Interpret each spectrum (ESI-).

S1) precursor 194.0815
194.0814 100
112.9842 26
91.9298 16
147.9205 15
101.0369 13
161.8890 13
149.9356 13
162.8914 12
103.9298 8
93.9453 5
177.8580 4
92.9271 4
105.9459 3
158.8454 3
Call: Likely inorganic or metal-containing ion. A better scan would help confirm this. The spectrum may be mixed. RT = 33.5 min Collision energy 21.5.

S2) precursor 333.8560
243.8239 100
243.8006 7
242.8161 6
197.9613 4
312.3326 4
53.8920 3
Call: Likely inorganic or metal-containing ion. A better scan would help confirm this. RT = 33.5 min Collision energy 21.5.

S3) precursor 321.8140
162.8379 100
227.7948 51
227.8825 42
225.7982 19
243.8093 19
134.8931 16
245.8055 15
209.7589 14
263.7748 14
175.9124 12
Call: Likely inorganic or metal-containing ion. RT = 33.5 min Collision energy 21.5.

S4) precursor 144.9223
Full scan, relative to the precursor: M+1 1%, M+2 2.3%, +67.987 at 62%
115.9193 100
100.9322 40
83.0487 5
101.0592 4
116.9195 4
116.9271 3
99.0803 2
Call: Likely inorganic or metal-containing ion. RT = 33.5 min Collision energy 21.5.

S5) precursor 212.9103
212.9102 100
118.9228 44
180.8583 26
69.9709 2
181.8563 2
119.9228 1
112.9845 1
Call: Likely inorganic or metal-containing ion. RT = 33.5 min Collision energy 21.5.

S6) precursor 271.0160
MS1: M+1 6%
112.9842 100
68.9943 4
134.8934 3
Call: Likely inorganic or metal-containing ion. RT = 33.5 min Collision energy 21.5.

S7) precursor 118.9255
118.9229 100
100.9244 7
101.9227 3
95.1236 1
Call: Likely inorganic or metal-containing ion. A better scan would help confirm this. RT = 33.5 min Collision energy 21.5.

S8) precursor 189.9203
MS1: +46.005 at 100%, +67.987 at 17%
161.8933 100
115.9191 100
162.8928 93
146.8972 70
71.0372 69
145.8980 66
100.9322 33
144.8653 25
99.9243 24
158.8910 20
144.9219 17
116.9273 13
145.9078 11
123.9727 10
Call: Likely inorganic or metal-containing ion. RT = 33.5 min Collision energy 21.5.

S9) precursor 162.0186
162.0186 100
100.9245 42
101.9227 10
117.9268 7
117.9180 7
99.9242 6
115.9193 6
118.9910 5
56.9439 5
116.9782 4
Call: Likely inorganic or metal-containing ion. The spectrum may be mixed. RT = 33.5 min Collision energy 21.5.

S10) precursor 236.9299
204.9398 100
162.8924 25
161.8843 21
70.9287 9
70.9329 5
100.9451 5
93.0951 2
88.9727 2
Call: Likely inorganic or metal-containing ion. RT = 33.6 min Collision energy 21.5.

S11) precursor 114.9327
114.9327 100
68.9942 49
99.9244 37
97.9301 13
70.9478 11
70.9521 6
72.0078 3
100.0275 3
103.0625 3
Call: Likely inorganic or metal-containing ion. A better scan would help confirm this. RT = 33.6 min Collision energy 21.5.

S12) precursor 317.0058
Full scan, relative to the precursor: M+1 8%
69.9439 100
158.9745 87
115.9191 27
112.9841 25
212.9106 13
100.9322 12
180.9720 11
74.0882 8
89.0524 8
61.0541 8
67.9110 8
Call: Likely inorganic or metal-containing ion. RT = 33.6 min Collision energy 21.5.

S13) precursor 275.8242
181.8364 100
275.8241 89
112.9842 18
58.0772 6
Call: Likely inorganic or metal-containing ion. A better scan would help confirm this. RT = 33.6 min Collision energy 21.5.

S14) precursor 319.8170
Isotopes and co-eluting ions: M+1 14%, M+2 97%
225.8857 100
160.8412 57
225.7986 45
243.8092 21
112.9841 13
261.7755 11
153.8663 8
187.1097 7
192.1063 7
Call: Likely inorganic or metal-containing ion. RT = 33.6 min Collision energy 21.5.

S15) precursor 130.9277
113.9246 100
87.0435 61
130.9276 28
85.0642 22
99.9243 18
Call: Likely inorganic or metal-containing ion. The spectrum may be mixed. RT = 33.6 min Collision energy 21.5.

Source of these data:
Source: Solanum lycopersicum
MS platform: Thermo Q Exactive Plus Orbitrap
Treatment: control (no waterlogging)
Method: C30 reversed phase, negative mode
Strain: Moneymaker
Extract: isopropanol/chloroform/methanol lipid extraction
Material: roots
Sample: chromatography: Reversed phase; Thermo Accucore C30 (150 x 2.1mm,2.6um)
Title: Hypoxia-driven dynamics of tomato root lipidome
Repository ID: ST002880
